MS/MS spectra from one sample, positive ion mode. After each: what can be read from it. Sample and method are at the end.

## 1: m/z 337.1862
114.1039	47	C5H12N3+
147.0445	269	C9H7O2+ (C7H18N4O2 lost)
175.0393	365	C10H7O3+ (C6H18N4O lost)
176.0439	96
177.0530	66
207.0660	999	C11H11O4+ (C5H14N4 lost)
208.0684	205
278.1363	79
320.1632	56	C16H22N3O4+ (NH3 lost)
321.1622	46
337.1852	446
[M+H]+ of C16H24N4O4; best candidate, uncertain: Sinapoylagmatine, COc1cc(C=CC(=O)NCCCCN=C(N)N)cc(OC)c1O. Class: Cinnamic acids and derivatives. tR 124 s.
Possible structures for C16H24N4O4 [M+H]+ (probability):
  Sinapoylagmatine, COc1cc(C=CC(=O)NCCCCN=C(N)N)cc(OC)c1O: 0.65
  not listed: 0.35

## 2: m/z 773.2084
123.0819	53	C8H11O+
135.1156	50
149.0947	47
163.0408	111	C9H7O3+
207.1381	111	C13H19O2+
303.0514	999	C15H11O7+
304.0510	138
385.1424	156
387.1599	52	C25H23O4+
409.1071	68
409.1779	110
425.1361	49
465.1032	108	C21H21O12+
466.1043	61
Tentatively CC1OC(OCC2OC(Oc3cc(O)c4c(=O)c(OC5OC(CO)C(O)C(O)C5O)c(-c5ccc(O)c(O)c5)oc4c3)C(O)C(O)C2O)C(O)C(O)C1O or a related isomer (C33H40O21, [M+H]+). tR 127 s.

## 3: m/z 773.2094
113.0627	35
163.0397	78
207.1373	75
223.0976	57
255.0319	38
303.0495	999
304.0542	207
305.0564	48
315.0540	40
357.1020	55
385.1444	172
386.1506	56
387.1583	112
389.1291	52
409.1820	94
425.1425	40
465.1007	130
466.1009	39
The ion is C33H41O21+. tR 128 s.

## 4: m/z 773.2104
135.1191	23
149.0967	24
163.0409	32
207.1392	96	C13H19O2+
223.0951	27
303.0502	999	C15H11O7+
304.0536	206
305.0555	40
357.1040	67	C12H21O12+
385.1444	93	C25H21O4+
387.1602	119	C25H23O4+
389.1320	73	C13H25O13+
389.1769	27
409.1819	217	C28H25O3+
410.1882	60
465.0997	137
466.1050	28
Tentatively CC1OC(OCC2OC(Oc3cc(O)c4c(=O)c(OC5OC(CO)C(O)C(O)C5O)c(-c5ccc(O)c(O)c5)oc4c3)C(O)C(O)C2O)C(O)C(O)C1O or a related isomer (C33H40O21, [M+H]+). Class: Flavonoids. tR 130 s.

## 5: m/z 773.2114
207.1379	23
303.0508	999	C15H11O7+
304.0532	154
305.0537	25
465.1010	129
466.1040	21
Tentatively CC1OC(OCC2OC(Oc3cc(O)c4c(=O)c(OC5OC(CO)C(O)C(O)C5O)c(-c5ccc(O)c(O)c5)oc4c3)C(O)C(O)C2O)C(O)C(O)C1O or a related isomer (C33H40O21, [M+H]+). tR 133 s.

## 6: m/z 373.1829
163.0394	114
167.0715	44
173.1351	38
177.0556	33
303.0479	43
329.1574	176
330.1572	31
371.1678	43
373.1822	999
Candidate ion formulas, none certain: C22H29O3S+ (score 0.29, explains 80%); C16H30NaO8+ (score 0.18, explains 80%). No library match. tR 134 s.

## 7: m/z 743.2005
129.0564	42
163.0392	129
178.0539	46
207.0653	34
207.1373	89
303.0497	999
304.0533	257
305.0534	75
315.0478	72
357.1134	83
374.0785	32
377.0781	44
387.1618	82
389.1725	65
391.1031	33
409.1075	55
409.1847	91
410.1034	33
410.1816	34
The ion is C32H39O20+. tR 137 s.

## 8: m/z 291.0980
130.0672	637	C9H8N+ (C5H7NO5 lost)
131.0699	50
132.0810	324	C9H10N+ (C5H5NO5 lost)
142.0669	68	C10H8N+ (C4H7NO5 lost)
146.0618	169	C9H8NO+ (C5H7NO4 lost)
147.0446	279	C9H7O2+ (C5H8N2O3 lost)
156.0829	49	C11H10N+ (C3H5NO5 lost)
157.0795	67
158.0823	47
158.9990	70
159.0918	999	C10H11N2+ (C4H4O5 lost)
160.0947	94
170.0619	338	C11H8NO+ (C3H7NO4 lost)
171.0644	89
181.0761	56	C12H9N2+ (C2H6O5 lost)
182.0812	74	C9H12NO3+ (C5H3NO2 lost)
183.0913	158
184.0751	256
185.0716	530	C11H9N2O+ (C3H6O4 lost)
186.0722	126
188.0714	392	C11H10NO2+ (C3H5NO3 lost)
189.0724	81
199.0862	49
200.0713	217	C12H10NO2+ (C2H5NO3 lost)
201.1024	88	C12H13N2O+ (C2H2O4 lost)
202.1054	70
209.0699	50
227.0820	433	C13H11N2O2+ (CH2O2 + H2O lost)
228.0874	61
231.0762	60
245.0922	369	C13H13N2O3+ (CH2O2 lost)
246.0986	74
[M+H]+ of C14H14N2O5; best candidate, uncertain: Malonyltryptophan, O=C(O)CC(=O)NC(Cc1c[nH]c2ccccc12)C(=O)O. tR 144 s.
Possible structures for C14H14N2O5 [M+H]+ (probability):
  Malonyltryptophan, O=C(O)CC(=O)NC(Cc1c[nH]c2ccccc12)C(=O)O: 0.66
  not listed: 0.34

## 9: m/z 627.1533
163.0359	43
303.0491	70
319.0449	999	C15H11O8+
320.0474	263
542.0149	45
624.0334	151
625.0302	88
Tentatively myricetin-3-rutinoside, CC1OC(OCC2OC(Oc3c(-c4cc(O)c(O)c(O)c4)oc4cc(O)cc(O)c4c3=O)C(O)C(O)C2O)C(O)C(O)C1O or a related isomer (C27H30O17, [M+H]+). Class: Flavonoids. tR 145 s.

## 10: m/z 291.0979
118.0670	62	C8H8N+ (C6H7NO5 lost)
119.0491	49	C8H7O+ (C6H8N2O4 lost)
130.0663	630	C9H8N+ (C5H7NO5 lost)
131.0681	85
132.0825	227	C9H10N+ (C5H5NO5 lost)
142.0657	87	C10H8N+ (C4H7NO5 lost)
144.0810	82	C10H10N+ (C4H5NO5 lost)
146.0601	201	C9H8NO+ (C5H7NO4 lost)
147.0434	136
156.0806	60
157.0782	50	C10H9N2+ (C4H6O5 lost)
158.0600	50	C10H8NO+ (C4H7NO4 lost)
158.0861	52
159.0924	999	C10H11N2+ (C4H4O5 lost)
160.0756	94	C10H10NO+ (C4H5NO4 lost)
160.0967	167
170.0609	328	C11H8NO+ (C3H7NO4 lost)
171.0644	60
172.0790	52
182.0592	52
183.0941	112	C12H11N2+ (C2H4O5 lost)
184.0765	286	C12H10NO+ (C2H5NO4 lost)
185.0721	603	C11H9N2O+ (C3H6O4 lost)
186.0742	74
188.0721	556	C11H10NO2+ (C3H5NO3 lost)
189.0728	57
199.0860	45
200.0708	241	C12H10NO2+ (C2H5NO3 lost)
201.1035	202	C12H13N2O+ (C2H2O4 lost)
202.1060	49
209.0644	51
227.0817	669	C13H11N2O2+ (CH2O2 + H2O lost)
228.0848	91
231.0761	72
245.0921	372	C13H13N2O3+ (CH2O2 lost)
246.0982	79
[M+H]+ of C14H14N2O5; best candidate, uncertain: Malonyltryptophan, O=C(O)CC(=O)NC(Cc1c[nH]c2ccccc12)C(=O)O. Class: Carboxylic acids and derivatives. tR 146 s.
Possible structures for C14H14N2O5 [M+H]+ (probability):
  Malonyltryptophan, O=C(O)CC(=O)NC(Cc1c[nH]c2ccccc12)C(=O)O: 0.67
  not listed: 0.33

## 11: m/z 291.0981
115.0529	41
118.0663	64	C8H8N+ (C6H7NO5 lost)
130.0660	790	C9H8N+ (C5H7NO5 lost)
131.0672	80
132.0816	224	C9H10N+ (C5H5NO5 lost)
133.0860	53
142.0675	123	C10H8N+ (C4H7NO5 lost)
144.0824	79	C10H10N+ (C4H5NO5 lost)
146.0608	330	C9H8NO+ (C5H7NO4 lost)
147.0455	182	C9H7O2+ (C5H8N2O3 lost)
156.0793	57
157.0777	55	C10H9N2+ (C4H6O5 lost)
158.0613	41	C10H8NO+ (C4H7NO4 lost)
158.0825	60
159.0928	999	C10H11N2+ (C4H4O5 lost)
160.0953	150
167.0615	46	C11H7N2+ (C3H8O5 lost)
169.0768	48	C11H9N2+ (C3H6O5 lost)
170.0617	484	C11H8NO+ (C3H7NO4 lost)
171.0661	83
181.0764	56	C12H9N2+ (C2H6O5 lost)
183.0919	78	C12H11N2+ (C2H4O5 lost)
184.0769	242	C12H10NO+ (C2H5NO4 lost)
185.0716	619	C11H9N2O+ (C3H6O4 lost)
186.0744	78
187.0851	97
188.0716	506	C11H10NO2+ (C3H5NO3 lost)
189.0722	64
200.0702	199
201.1029	223	C12H13N2O+ (C2H2O4 lost)
209.0745	67
227.0821	705	C13H11N2O2+ (CH2O2 + H2O lost)
228.0853	61
231.0760	93
245.0920	409	C13H13N2O3+ (CH2O2 lost)
246.0954	99
[M+H]+ of C14H14N2O5; best candidate, uncertain: Malonyltryptophan, O=C(O)CC(=O)NC(Cc1c[nH]c2ccccc12)C(=O)O. tR 147 s.
Possible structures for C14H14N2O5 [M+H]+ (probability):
  Malonyltryptophan, O=C(O)CC(=O)NC(Cc1c[nH]c2ccccc12)C(=O)O: 0.67
  not listed: 0.33

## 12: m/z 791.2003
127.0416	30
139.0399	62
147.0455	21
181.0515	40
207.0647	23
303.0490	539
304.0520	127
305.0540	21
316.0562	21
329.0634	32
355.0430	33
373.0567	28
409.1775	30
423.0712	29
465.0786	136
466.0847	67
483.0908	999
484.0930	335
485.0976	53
Best ion formula, uncertain: C36H39O20+. tR 152 s.

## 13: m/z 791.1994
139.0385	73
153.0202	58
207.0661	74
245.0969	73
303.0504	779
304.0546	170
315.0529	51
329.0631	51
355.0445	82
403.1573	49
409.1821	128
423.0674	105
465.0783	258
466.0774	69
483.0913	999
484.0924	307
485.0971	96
Best ion formula, uncertain: C36H39O20+. tR 155 s.

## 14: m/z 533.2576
121.1019	53	C9H13+
125.0957	65
133.1015	93	C10H13+
135.0435	57
137.0964	128	C9H13O+
147.0476	64
151.1129	279	C10H15O+
163.0385	123
164.0714	53
165.1299	110	C11H17O+
166.1338	69
167.0721	217	C9H11O3+
173.1315	75
175.0797	87
187.0760	87	C12H11O2+
191.0740	99
191.1433	228	C13H19O+
193.1562	72
207.1396	100	C13H19O2+
209.0865	59
209.1549	999	C13H21O2+
210.1570	165
281.1193	60	C18H17O3+
290.1008	65
309.1093	58
321.1064	81	C9H21O12+
325.0660	72
337.1375	55
341.1393	73
531.2040	58
Likely formula C25H40O12 ([M+H]+, ion C25H41O12+). tR 156 s.
Possible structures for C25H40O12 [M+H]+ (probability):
  CC1=CC(=O)CC(C)(C)C1C=CC(C)OC1OC(CO)C(O)C(O)C1OC1OC(CO)C(O)C(O)C1O: 0.07
  CC1=CC(=O)CC(C)(C)C1C=CC(C)OC1OC(COC2OC(CO)C(O)C(O)C2O)C(O)C(O)C1O: 0.04
  not listed: 0.89

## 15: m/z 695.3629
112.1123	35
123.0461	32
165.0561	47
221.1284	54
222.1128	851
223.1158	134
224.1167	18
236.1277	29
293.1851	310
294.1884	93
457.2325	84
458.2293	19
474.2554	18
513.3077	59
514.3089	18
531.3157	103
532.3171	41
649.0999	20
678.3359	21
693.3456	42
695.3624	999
Candidate ion formulas, none certain: C41H51N4O4S+ (score 0.09, explains 93%). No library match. tR 161 s.

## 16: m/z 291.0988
118.0658	42	C8H8N+ (C6H7NO5 lost)
130.0666	472	C9H8N+ (C5H7NO5 lost)
131.0692	56
132.0819	164	C9H10N+ (C5H5NO5 lost)
142.0662	73	C10H8N+ (C4H7NO5 lost)
143.0722	23
144.0812	60	C10H10N+ (C4H5NO5 lost)
146.0611	147	C9H8NO+ (C5H7NO4 lost)
156.0817	41	C11H10N+ (C3H5NO5 lost)
157.0769	32
158.0844	47
159.0928	999	C10H11N2+ (C4H4O5 lost)
160.0955	101
167.0610	24
169.0777	23
170.0610	288	C11H8NO+ (C3H7NO4 lost)
171.0640	41
183.0924	49	C12H11N2+ (C2H4O5 lost)
184.0759	167	C12H10NO+ (C2H5NO4 lost)
185.0720	530	C11H9N2O+ (C3H6O4 lost)
186.0743	57
187.0860	46
188.0713	487	C11H10NO2+ (C3H5NO3 lost)
189.0740	66
199.0875	35
200.0713	120	C12H10NO2+ (C2H5NO3 lost)
201.0735	21
201.1024	150	C12H13N2O+ (C2H2O4 lost)
202.1040	22
209.0719	21
227.0818	508	C13H11N2O2+ (CH2O2 + H2O lost)
228.0840	71
229.0942	26
231.0767	41	C12H11N2O3+ (C2H4O2 lost)
245.0925	367	C13H13N2O3+ (CH2O2 lost)
246.0953	51
[M+H]+ of C14H14N2O5; best candidate, uncertain: Malonyltryptophan, O=C(O)CC(=O)NC(Cc1c[nH]c2ccccc12)C(=O)O. tR 164 s.
Possible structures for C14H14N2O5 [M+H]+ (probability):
  Malonyltryptophan, O=C(O)CC(=O)NC(Cc1c[nH]c2ccccc12)C(=O)O: 0.67
  not listed: 0.33

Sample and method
Source: Solanum lycopersicum
Acquired on: maXis
Run details: method: maXis QTOF, C18, positive mode; material: petiole
Title: 3D Nightshade MaXis
Tags: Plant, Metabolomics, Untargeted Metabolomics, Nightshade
